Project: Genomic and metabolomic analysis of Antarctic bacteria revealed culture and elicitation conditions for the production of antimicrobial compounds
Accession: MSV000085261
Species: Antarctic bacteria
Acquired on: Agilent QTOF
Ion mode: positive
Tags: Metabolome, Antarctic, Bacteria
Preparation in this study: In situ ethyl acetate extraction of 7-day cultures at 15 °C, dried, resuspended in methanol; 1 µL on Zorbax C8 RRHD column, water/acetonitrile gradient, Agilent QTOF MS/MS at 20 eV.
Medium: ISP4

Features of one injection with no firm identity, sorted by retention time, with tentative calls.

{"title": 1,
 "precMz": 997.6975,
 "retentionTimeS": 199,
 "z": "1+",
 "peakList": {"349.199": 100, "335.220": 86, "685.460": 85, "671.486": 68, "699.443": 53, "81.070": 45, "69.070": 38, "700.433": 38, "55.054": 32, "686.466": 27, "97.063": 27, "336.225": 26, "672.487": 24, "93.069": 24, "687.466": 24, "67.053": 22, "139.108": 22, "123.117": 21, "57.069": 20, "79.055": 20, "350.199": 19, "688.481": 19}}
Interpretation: Best ion formula, uncertain: C57H98NaO12+. A better scan would help confirm this.

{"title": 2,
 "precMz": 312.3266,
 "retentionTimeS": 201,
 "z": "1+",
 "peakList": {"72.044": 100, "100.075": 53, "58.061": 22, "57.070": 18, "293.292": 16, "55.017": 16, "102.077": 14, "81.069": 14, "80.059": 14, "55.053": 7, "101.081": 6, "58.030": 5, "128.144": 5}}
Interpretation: Fragments: 100.075 C5H10NO+, 72.044 C3H6NO+, 57.070 C4H9+, 55.017 C3H3O+. Ion C20H42NO+, likely [M+H]+ of C20H41NO; structure open. Class: Fatty Acyls.

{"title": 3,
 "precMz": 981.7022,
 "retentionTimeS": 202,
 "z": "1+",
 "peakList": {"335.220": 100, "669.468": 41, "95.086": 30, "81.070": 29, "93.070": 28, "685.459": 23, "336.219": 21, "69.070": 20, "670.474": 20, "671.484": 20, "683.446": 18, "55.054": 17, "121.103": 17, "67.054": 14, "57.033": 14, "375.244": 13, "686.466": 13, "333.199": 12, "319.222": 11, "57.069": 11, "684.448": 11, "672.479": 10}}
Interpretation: Peaks explained: 95.086 C7H11+, 93.070 C7H9+, 81.070 C6H9+, 69.070 C5H9+, 67.054 C5H7+, 55.054 C4H7+. Best ion formula, uncertain: C57H98NaO11+.

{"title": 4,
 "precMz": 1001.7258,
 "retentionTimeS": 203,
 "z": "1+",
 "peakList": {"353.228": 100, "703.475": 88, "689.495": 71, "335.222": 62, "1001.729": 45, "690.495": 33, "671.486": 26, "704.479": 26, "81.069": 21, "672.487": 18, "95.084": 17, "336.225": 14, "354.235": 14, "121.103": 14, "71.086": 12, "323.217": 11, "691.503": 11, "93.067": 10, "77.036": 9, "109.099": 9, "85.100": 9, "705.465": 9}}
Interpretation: Peaks explained: 335.222 C20H31O4+, 323.217 C17H32NaO4+, 85.100 C6H13+, 71.086 C5H11+. Best ion formula, uncertain: C57H102NaO12+.

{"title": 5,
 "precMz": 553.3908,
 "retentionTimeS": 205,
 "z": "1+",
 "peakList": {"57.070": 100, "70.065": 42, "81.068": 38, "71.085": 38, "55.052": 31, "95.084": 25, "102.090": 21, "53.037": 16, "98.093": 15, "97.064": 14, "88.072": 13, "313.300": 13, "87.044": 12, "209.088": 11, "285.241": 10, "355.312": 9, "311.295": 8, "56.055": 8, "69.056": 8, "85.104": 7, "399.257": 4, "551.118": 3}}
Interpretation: Fragments with one fitting formula: 87.044 C4H7O2+, 71.085 C5H11+, 70.065 C4H8N+, 57.070 C4H9+. Often a marker: 70.065 (proline immonium); isomers are possible.

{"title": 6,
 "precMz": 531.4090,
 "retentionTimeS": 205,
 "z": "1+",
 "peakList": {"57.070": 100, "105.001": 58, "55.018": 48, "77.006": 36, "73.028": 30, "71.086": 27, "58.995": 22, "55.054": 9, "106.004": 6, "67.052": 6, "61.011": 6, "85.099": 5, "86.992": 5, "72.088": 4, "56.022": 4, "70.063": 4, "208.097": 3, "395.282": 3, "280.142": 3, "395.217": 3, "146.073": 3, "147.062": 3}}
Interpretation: Fragment formulas: 105.001 C3H5O2S+, 77.006 C2H5OS+, 73.028 C3H5O2+, 71.086 C5H11+, 57.070 C4H9+, 55.018 C3H3O+. Ion C30H59O5S+, likely [M+H]+ of C30H58O5S; structure open. Class: Carboxylic acids and derivatives.
Structure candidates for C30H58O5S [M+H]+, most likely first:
  Didodecyl 3,3'-sulphinylbispropionate, CCCCCCCCCCCCOC(=O)CC[S+]([O-])CCC(=O)OCCCCCCCCCCCC (0.27)
  other (0.73)

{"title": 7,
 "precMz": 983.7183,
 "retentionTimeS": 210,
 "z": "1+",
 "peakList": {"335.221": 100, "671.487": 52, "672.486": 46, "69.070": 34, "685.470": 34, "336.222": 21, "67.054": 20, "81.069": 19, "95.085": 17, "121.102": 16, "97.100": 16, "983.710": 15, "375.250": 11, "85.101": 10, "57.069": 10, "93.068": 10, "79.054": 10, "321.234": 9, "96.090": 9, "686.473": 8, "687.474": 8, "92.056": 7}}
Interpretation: Fragment formulas: 121.102 C9H13+, 97.100 C7H13+, 95.085 C7H11+, 81.069 C6H9+, 69.070 C5H9+, 67.054 C5H7+. Ion C57H100NaO11+, likely [M+Na]+ of C57H100O11; structure open. Class: Glycerolipids.

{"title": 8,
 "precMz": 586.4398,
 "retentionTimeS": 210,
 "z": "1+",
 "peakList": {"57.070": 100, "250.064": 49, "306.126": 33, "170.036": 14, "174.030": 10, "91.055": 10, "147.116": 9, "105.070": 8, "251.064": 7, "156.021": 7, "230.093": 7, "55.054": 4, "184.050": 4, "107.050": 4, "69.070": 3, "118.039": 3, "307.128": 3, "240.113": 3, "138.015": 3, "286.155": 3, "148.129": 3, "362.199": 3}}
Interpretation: Peaks explained: 174.030 C6H9NO3P+, 57.070 C4H9+. Best ion formula, uncertain: C36H61NO3P+. Class: Benzene and substituted derivatives.

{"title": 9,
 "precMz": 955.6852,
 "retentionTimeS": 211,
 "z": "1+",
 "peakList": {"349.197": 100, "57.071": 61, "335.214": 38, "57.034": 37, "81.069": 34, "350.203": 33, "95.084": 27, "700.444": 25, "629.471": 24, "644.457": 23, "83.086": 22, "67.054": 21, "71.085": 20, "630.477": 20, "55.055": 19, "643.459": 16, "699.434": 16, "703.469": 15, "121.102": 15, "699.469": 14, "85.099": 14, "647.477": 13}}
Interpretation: Peaks explained: 81.069 C6H9+, 57.071 C4H9+, 57.034 C3H5O+. Best ion formula, uncertain: C55H96NaO11+.
